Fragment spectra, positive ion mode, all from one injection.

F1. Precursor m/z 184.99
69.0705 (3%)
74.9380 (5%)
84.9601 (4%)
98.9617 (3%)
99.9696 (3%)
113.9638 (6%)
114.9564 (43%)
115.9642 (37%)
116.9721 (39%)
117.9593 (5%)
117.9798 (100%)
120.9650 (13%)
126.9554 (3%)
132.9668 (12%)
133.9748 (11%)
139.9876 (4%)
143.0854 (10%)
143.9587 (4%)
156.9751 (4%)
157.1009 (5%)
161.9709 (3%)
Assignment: Likely inorganic or metal-containing ion. RT 310 s.

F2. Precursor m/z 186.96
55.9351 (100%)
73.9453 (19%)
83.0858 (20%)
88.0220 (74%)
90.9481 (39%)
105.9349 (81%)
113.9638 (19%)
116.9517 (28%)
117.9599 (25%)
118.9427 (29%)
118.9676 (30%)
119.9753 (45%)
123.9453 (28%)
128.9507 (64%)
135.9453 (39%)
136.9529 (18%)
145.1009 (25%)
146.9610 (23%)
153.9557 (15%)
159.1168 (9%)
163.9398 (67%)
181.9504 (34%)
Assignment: Likely inorganic or metal-containing ion. RT 310 s.

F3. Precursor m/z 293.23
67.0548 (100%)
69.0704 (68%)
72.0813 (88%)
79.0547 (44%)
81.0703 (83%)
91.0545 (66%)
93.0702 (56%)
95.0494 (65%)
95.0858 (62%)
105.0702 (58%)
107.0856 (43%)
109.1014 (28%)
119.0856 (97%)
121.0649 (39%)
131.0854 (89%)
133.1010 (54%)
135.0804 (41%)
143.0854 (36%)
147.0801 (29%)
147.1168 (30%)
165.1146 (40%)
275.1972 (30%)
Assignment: Tentative composition C18H30NO2+. What was isolated is the M+1 isotope of that ion. RT 309 s.

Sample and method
Sample origin: Euphorbiaceae
MS platform: Q-Exactive Plus
Preparation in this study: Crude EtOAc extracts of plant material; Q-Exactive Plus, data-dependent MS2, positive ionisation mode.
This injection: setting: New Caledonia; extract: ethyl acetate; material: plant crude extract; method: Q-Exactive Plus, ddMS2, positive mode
Title: New Caledonian Euphorbiaceae part1
Accession: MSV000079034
